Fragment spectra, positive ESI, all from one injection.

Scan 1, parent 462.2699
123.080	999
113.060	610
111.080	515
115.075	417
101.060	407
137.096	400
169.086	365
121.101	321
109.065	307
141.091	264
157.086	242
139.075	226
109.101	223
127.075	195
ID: Ion C22H40NO9+, likely [M+NH4]+ of C22H36O9; structure open. Estimated probability 0.85. It comes off at 6.9 min.
Fragment ions: 169.086 = C9H13O3+; 157.086 = C8H13O3+; 141.091 = C8H13O2+; 139.075 = C8H11O2+; 137.096 = C9H13O+; 127.075 = C7H11O2+; 123.080 = C8H11O+; 121.101 = C9H13+; 115.075 = C6H11O2+; 113.060 = C6H9O2+; 111.080 = C7H11O+; 109.101 = C8H13+; 109.065 = C7H9O+; 101.060 = C5H9O2+

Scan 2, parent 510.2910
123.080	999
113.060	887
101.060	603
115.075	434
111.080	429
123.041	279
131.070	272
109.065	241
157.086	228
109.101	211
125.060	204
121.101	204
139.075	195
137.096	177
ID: Tentative composition C23H44NO11+. Another ion of the same compound would help confirm this. Estimated probability 0.89. It comes off at 7.0 min.
Fragment ions: 157.086 = C8H13O3+; 139.075 = C8H11O2+; 137.096 = C9H13O+; 131.070 = C6H11O3+; 125.060 = C7H9O2+; 123.080 = C8H11O+; 121.101 = C9H13+; 115.075 = C6H11O2+; 113.060 = C6H9O2+; 111.080 = C7H11O+; 109.101 = C8H13+; 109.065 = C7H9O+; 101.060 = C5H9O2+

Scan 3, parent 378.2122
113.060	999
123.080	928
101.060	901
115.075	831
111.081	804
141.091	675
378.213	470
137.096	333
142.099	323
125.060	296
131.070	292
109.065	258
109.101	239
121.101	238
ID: Tentative composition C17H32NO8+. Estimated probability 0.58. It comes off at 7.0 min.
Fragment ions: 378.213 = C17H32NO8+ precursor; 141.091 = C8H13O2+; 137.096 = C9H13O+; 131.070 = C6H11O3+; 125.060 = C7H9O2+; 123.080 = C8H11O+; 121.101 = C9H13+; 115.075 = C6H11O2+; 113.060 = C6H9O2+; 111.081 = C7H11O+; 109.101 = C8H13+; 109.065 = C7H9O+; 101.060 = C5H9O2+

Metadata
Source: Streptomyces sp. YR375
Mass spectrometer: Q Exactive
Preparation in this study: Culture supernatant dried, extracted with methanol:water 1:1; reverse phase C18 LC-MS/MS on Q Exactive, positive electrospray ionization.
This injection: medium: R2A; method: C18 reverse phase, positive mode, Q Exactive; extract: methanol-water (1:1); strain: Streptomyces sp. YR375; material: culture supernatant
Data set: Populus trees 153 microbial isolates
